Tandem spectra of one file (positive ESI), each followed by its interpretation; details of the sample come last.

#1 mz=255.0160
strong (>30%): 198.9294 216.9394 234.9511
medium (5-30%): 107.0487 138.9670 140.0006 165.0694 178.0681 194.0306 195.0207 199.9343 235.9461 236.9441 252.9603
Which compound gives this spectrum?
Low-mass fragments fit 107.0487 C7H7O+. RT = 86 s

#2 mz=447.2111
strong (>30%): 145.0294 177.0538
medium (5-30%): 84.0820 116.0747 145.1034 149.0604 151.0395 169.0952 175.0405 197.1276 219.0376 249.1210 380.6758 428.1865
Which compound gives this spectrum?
Tentative composition C23H31N2O7+. (p = 0.54). RT = 134 s.
Peak formulas, by exact mass: 151.0395 C8H7O3+ | 177.0538 C10H9O3+ | 197.1276 C10H17N2O2+ | 219.0376 C7H9NO7+•

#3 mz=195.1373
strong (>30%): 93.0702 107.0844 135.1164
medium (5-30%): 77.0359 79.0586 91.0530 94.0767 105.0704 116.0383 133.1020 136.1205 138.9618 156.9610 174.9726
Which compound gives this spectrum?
Ion C12H19O2+, likely [M+H]+ of C12H18O2; structure open. RT = 180 s

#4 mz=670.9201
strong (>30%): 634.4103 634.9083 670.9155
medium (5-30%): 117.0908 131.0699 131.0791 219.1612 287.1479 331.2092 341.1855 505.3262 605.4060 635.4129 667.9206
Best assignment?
Low-mass fragments fit 131.0699 C6H11O3+, 117.0908 C6H13O2+. RT = 479 s

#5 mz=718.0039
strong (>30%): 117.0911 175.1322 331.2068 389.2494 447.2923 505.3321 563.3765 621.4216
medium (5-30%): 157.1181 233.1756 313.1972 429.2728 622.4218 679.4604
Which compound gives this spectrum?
Low-mass fragments fit 117.0911 C6H13O2+. RT = 547 s

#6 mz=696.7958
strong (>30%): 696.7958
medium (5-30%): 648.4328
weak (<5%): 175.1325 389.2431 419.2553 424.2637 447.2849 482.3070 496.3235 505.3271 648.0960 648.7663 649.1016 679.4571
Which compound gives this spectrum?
No confident match or formula. RT = 633 s

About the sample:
Sample origin: Mus musculus
Instrument: maXis
Time: d0 pre treatment
Method: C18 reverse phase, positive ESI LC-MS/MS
Treatment stage: Pre-treatment
Treatment: 6SL in drinking water
Material: feces
